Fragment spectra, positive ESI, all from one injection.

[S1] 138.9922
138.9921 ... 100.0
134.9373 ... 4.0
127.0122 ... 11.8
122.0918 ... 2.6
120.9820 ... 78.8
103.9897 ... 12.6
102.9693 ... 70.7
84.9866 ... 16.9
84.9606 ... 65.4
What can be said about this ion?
Reads as calcium adduct ion (CaCH7O5+). Eluted at 6.0 min.

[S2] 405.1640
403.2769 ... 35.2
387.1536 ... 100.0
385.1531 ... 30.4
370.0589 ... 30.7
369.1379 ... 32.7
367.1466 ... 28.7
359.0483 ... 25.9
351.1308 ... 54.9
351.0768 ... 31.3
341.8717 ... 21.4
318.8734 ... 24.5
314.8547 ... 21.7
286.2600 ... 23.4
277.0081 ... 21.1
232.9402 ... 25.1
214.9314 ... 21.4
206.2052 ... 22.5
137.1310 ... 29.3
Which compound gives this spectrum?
Losses from the precursor: H2O to 387.1536, 3 H2O to 351.1308. Eluted at 5.9 min.

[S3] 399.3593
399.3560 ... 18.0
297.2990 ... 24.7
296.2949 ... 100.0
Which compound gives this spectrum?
[M+H]+ of C23H46N2O3; probably pendecamaine, CCCCCCCCCCCCCCCC(=O)NCCC[N+](C)(C)CC(=O)[O-] or a near isomer. Eluted at 5.9 min.
Possible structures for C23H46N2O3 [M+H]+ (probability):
  pendecamaine, CCCCCCCCCCCCCCCC(=O)NCCC[N+](C)(C)CC(=O)[O-], p=0.80
  not listed, p=0.20

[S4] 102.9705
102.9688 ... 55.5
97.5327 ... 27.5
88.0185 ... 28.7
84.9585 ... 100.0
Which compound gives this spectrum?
Likely inorganic or metal-containing ion. A better scan would help confirm this. Eluted at 6.0 min.

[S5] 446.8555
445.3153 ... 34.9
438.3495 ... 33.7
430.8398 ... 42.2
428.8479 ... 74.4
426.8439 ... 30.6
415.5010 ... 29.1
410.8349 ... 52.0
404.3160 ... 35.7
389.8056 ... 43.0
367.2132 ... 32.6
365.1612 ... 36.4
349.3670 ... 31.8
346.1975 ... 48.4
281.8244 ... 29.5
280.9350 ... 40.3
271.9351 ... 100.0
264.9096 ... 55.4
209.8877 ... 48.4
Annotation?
Losses from the precursor: H2O to 428.8479, 2 H2O to 410.8349. Eluted at 6.1 min.

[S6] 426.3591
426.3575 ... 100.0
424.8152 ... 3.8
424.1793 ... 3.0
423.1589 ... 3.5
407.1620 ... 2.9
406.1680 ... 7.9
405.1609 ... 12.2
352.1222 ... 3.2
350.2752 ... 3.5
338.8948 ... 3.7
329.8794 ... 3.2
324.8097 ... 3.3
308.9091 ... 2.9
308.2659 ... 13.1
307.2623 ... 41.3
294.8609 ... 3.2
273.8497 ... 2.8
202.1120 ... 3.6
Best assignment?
Ion formula probably C25H48NO4+. Eluted at 5.9 min.

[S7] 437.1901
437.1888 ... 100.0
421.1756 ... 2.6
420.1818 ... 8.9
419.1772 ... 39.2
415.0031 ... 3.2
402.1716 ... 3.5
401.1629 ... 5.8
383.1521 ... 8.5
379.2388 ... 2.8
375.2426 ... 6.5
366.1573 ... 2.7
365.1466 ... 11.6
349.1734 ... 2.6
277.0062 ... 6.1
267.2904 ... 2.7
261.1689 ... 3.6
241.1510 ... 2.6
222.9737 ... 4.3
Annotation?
Ranked ion formulas (unconfirmed): C16H29N4O10+ 0.10. Losses from the precursor: H2O to 419.1772. Eluted at 6.2 min.

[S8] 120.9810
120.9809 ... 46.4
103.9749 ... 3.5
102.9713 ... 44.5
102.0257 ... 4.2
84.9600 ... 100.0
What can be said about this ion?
Reads as calcium adduct ion (CaCH5O4+). A better scan would help confirm this. Eluted at 6.0 min.

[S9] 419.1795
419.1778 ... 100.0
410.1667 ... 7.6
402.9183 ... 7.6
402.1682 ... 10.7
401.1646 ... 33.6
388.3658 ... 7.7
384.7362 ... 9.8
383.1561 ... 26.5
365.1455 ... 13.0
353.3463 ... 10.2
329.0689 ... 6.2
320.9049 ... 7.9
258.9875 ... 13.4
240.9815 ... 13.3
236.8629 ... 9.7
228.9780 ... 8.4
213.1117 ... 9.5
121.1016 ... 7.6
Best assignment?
Losses from the precursor: 2 H2O to 383.1561, 3 H2O to 365.1455. Eluted at 6.2 min.

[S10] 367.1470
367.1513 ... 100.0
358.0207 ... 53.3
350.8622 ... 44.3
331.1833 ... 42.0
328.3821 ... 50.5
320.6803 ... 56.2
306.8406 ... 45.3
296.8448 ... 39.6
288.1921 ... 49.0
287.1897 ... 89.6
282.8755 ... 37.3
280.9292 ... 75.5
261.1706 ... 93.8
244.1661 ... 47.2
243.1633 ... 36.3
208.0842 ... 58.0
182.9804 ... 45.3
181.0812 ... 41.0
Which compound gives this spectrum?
Losses from the precursor: SO3 to 287.1897. Eluted at 5.9 min.

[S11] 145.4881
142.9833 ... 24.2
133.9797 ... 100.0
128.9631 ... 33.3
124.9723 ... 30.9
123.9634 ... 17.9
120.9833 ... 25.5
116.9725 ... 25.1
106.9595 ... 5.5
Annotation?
Likely inorganic or metal-containing ion. Eluted at 5.9 min.

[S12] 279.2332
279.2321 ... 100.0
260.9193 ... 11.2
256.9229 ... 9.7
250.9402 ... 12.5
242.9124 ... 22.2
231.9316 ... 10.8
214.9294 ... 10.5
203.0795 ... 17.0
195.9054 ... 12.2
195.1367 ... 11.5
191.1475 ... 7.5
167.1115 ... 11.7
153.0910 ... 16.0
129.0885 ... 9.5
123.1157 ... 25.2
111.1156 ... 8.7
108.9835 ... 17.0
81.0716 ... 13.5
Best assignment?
The ion is C18H31O2+. A better scan would help confirm this. Eluted at 5.9 min.

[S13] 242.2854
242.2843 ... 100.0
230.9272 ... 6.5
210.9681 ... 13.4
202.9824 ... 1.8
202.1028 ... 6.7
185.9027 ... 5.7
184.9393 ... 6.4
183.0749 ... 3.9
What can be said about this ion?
Ion formula probably C16H36N+. A better scan would help confirm this. Eluted at 6.0 min.

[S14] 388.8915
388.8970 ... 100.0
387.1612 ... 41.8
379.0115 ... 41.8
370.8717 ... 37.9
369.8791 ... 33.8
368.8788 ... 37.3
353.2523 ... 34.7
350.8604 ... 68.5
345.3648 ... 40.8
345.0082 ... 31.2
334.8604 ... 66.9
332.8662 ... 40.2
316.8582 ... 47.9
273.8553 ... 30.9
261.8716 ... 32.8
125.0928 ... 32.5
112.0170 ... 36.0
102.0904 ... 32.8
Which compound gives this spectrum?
Losses from the precursor: 3 H2O to 334.8604. Eluted at 6.0 min.

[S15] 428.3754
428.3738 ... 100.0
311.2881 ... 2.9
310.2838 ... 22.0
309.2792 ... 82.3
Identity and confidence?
[M]+ of C25H50NO4; a weak lead is CCCCCCCCC=CCCCCCCCC(=O)OCC[N+](C)(CCO)CCO or something close to it. Eluted at 6.2 min.
Possible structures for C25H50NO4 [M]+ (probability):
  CCCCCCCCC=CCCCCCCCC(=O)OCC[N+](C)(CCO)CCO, p=0.59
  not listed, p=0.41

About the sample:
Sample origin: Homo sapiens
Instrument: maXis
Extract: ethanol-water 1:1
Material: facial skin swab
Method: C18 reverse phase, ESI positive, maXis
Clinical group: healthy
Title: Shiseido skin samples
